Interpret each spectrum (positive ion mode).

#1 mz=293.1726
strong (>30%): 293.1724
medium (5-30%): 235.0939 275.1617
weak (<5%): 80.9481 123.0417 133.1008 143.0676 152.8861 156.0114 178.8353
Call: Best ion formula, uncertain: C15H26NaO4+. RT = 363 s.
Peaks: 133.1008 C10H13+ (loss of C5H13NaO4); 143.0676 C5H12NaO3+ (loss of C10H14O); 235.0939 C11H16NaO4+ (loss of C4H10); 275.1617 C15H24NaO3+ (loss of H2O); 293.1724 precursor

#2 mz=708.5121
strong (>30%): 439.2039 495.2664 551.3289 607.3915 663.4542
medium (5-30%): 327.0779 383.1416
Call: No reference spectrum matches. Candidate ion formulas, none certain: C44H71NO4P+ (score 0.21, explains 86%). Mass differences fit C2H7N to 663.4542. RT = 784 s

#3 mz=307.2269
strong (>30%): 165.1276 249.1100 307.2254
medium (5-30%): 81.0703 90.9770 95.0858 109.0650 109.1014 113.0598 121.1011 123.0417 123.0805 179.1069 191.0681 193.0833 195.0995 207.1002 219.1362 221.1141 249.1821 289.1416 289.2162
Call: Composition C19H31O3+; not identified further. RT = 609 s

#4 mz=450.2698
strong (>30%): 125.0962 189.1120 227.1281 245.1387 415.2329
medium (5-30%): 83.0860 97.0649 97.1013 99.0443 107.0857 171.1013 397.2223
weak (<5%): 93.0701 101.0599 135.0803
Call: Best ion formula, uncertain: C21H40NO9+. RT = 480 s.
Peaks: 83.0860 C6H11+; 93.0701 C7H9+; 97.0649 C6H9O+; 97.1013 C7H13+; 99.0443 C5H7O2+; 101.0599 C5H9O2+; 107.0857 C8H11+; 125.0962 C8H13O+; 135.0803 C9H11O+; 171.1013 C9H15O3+; 189.1120 C9H17O4+; 227.1281 C12H19O4+; 245.1387 C12H21O5+; 397.2223 C21H33O7+ (loss of 2 H2O + NH3); 415.2329 C21H35O8+ (loss of H2O + NH3)

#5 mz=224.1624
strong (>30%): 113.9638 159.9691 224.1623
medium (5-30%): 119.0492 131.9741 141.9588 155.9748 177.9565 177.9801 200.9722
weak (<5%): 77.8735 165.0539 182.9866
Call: Reads as inorganic or metal-containing ion. RT = 358 s

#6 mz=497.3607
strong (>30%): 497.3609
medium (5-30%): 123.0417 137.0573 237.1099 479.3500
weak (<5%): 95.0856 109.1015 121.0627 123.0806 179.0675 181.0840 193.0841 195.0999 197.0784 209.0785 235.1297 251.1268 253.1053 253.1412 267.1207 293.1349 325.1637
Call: Best ion formula, uncertain: C30H50NaO4+. RT = 661 s.
Peaks: 95.0856 C7H11+; 109.1015 C8H13+; 121.0627 C6H10NaO+; 137.0573 C6H10NaO2+; 179.0675 C8H12NaO3+; 181.0840 C8H14NaO3+; 193.0841 C9H14NaO3+; 195.0999 C9H16NaO3+; 197.0784 C8H14NaO4+; 209.0785 C9H14NaO4+; 237.1099 C11H18NaO4+; 253.1412 C12H22NaO4+; 479.3500 C30H48NaO3+ (loss of H2O); 497.3609 precursor

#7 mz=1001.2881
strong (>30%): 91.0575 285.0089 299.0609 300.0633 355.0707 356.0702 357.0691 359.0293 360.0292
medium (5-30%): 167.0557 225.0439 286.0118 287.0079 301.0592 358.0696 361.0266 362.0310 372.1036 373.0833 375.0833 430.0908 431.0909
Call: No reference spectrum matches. Formula: undetermined. RT = 730 s

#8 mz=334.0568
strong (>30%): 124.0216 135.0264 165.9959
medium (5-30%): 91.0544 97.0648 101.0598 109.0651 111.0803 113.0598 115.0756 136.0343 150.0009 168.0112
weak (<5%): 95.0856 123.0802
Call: C16H16NO3S2+; most likely C16H15NO3S2 as [M+H]+. No structure assigned. RT = 564 s.
Peaks: 91.0544 C7H7+; 95.0856 C7H11+; 97.0648 C6H9O+; 101.0598 C5H9O2+; 109.0651 C7H9O+; 111.0803 C7H11O+; 113.0598 C6H9O2+; 115.0756 C6H11O2+; 124.0216 C6H6NS+; 135.0264 C8H7S+ (loss of C8H9NO3S); 136.0343 C8H8S+•; 150.0009 C7H4NOS+ (loss of C9H12O2S); 165.9959 C7H4NO2S+ (loss of C9H12OS); 168.0112 C7H6NO2S+ (loss of C9H10OS)

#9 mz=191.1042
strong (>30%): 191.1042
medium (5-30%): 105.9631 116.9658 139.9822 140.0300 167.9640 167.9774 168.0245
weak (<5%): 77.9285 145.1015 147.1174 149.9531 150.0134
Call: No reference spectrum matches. Formula: undetermined. RT = 359 s

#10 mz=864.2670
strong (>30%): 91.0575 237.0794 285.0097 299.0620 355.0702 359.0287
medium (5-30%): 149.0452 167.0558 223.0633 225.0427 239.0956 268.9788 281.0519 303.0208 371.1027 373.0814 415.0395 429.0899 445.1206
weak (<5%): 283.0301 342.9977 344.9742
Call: Reads as siloxane background ion. RT = 676 s

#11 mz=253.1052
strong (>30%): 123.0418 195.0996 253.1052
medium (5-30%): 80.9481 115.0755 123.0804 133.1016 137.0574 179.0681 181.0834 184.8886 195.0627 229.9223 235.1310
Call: C11H18NaO5+; most likely C11H18O5 as [M+Na]+. No structure assigned. RT = 793 s.
Peaks: 115.0755 C6H11O2+ (loss of C5H7NaO3); 133.1016 C10H13+ (loss of CH5NaO5); 137.0574 C6H10NaO2+ (loss of C5H8O3); 179.0681 C8H12NaO3+ (loss of C3H6O2); 181.0834 C8H14NaO3+ (loss of C3H4O2); 195.0627 C8H12NaO4+ (loss of C3H6O); 195.0996 C9H16NaO3+ (loss of C2H2O2); 253.1052 precursor

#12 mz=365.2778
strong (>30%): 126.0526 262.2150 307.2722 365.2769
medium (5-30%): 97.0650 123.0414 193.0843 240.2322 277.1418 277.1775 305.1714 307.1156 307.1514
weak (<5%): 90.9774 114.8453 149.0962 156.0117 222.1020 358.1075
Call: [M+Na]+ of C19H38N2O3; probably Lauramidopropyl betaine, CCCCCCCCCCCC(=O)NCCC[N+](C)(C)CC(=O)[O-] or a near isomer. Class: Carboxylic acids and derivatives. RT = 514 s.
Ranked candidates for C19H38N2O3 [M+Na]+: Lauramidopropyl betaine, CCCCCCCCCCCC(=O)NCCC[N+](C)(C)CC(=O)[O-]: 89%; not listed: 11%
Peaks: 97.0650 C6H9O+; 126.0526 C4H9NNaO2+; 149.0962 C10H13O+; 193.0843 C9H14NaO3+ (loss of C10H24N2); 240.2322 C15H30NO+ (loss of C4H8NNaO2); 262.2150 C15H29NNaO+ (loss of C4H9NO2); 277.1775 C15H26NaO3+ (loss of C4H12N2); 307.2722 C17H36N2NaO+ (loss of C2H2O2); 365.2769 precursor

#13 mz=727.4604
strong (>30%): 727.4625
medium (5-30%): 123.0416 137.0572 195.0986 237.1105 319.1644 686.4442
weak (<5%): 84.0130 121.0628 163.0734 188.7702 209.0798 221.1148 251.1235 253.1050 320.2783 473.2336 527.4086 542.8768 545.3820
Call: Composition C37H68NaO12+; not identified further. Class: Phenol ethers. Another ion of the same compound would help confirm this. RT = 638 s.
Peaks: 121.0628 C6H10NaO+; 137.0572 C6H10NaO2+; 163.0734 C8H12NaO2+; 195.0986 C9H16NaO3+; 221.1148 C11H18NaO3+; 237.1105 C11H18NaO4+; 253.1050 C11H18NaO5+; 545.3820 C31H54NaO6+ (loss of C6H14O6); 727.4625 precursor

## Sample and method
Study organism: Coral
Instrument: Q Exactive
Dataset: Coral Organelles
Accession: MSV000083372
